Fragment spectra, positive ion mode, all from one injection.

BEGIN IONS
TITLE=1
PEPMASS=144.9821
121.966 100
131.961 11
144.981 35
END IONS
Likely inorganic or metal-containing ion. (p = 0.80). Elutes at 508 s.

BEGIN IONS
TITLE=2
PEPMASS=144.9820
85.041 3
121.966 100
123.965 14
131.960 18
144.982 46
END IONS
Likely inorganic or metal-containing ion. (p = 0.80). Elutes at 509 s.

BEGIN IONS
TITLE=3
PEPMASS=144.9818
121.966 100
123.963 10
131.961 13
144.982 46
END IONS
Likely inorganic or metal-containing ion. (p = 0.80). Elutes at 504 s.

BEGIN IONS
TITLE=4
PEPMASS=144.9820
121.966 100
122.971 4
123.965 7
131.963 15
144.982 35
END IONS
Likely inorganic or metal-containing ion. (p = 0.80). Elutes at 512 s.

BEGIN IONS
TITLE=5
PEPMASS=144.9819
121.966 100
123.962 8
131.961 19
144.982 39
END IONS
Likely inorganic or metal-containing ion. (p = 0.80). Elutes at 511 s.

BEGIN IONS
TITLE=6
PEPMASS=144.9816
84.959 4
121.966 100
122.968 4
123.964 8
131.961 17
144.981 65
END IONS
Likely inorganic or metal-containing ion. (p = 0.80). Elutes at 503 s.

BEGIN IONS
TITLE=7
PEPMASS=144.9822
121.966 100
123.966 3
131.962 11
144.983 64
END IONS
Likely inorganic or metal-containing ion. (p = 0.80). Elutes at 510 s.

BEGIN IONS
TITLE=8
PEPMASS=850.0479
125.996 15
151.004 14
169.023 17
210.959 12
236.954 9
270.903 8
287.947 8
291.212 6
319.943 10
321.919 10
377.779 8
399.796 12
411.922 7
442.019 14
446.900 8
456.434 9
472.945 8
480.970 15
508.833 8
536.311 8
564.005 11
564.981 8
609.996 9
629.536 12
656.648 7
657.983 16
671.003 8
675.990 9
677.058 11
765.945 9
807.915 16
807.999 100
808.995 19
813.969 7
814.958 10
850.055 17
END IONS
Losses from the precursor: C3H6 to 807.999. Elutes at 507 s.

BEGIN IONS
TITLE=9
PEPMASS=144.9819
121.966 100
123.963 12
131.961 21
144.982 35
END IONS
Likely inorganic or metal-containing ion. (p = 0.80). Elutes at 506 s.

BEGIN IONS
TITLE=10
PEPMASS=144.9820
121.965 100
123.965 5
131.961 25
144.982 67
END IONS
Likely inorganic or metal-containing ion. (p = 0.80). Elutes at 510 s.

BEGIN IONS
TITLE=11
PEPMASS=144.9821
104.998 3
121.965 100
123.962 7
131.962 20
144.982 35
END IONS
Likely inorganic or metal-containing ion. (p = 0.80). Elutes at 506 s.

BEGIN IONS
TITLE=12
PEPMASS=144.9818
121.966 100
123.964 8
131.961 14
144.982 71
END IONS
Likely inorganic or metal-containing ion. (p = 0.80). Elutes at 505 s.

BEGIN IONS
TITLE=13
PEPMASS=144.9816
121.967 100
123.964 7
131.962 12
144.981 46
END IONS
Likely inorganic or metal-containing ion. (p = 0.80). Elutes at 508 s.

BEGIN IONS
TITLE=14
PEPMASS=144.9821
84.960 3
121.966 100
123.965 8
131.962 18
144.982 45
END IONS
Likely inorganic or metal-containing ion. (p = 0.80). Elutes at 507 s.

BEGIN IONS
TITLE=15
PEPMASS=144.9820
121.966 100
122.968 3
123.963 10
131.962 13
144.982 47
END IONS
Likely inorganic or metal-containing ion. (p = 0.80). Elutes at 504 s.

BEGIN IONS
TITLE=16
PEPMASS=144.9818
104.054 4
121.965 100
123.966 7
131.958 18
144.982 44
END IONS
Likely inorganic or metal-containing ion. (p = 0.80). Elutes at 511 s.

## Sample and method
Instrument: maXis 4G
Study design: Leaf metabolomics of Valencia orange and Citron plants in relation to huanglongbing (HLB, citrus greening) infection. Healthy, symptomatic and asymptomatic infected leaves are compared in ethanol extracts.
Run type: blank
Project: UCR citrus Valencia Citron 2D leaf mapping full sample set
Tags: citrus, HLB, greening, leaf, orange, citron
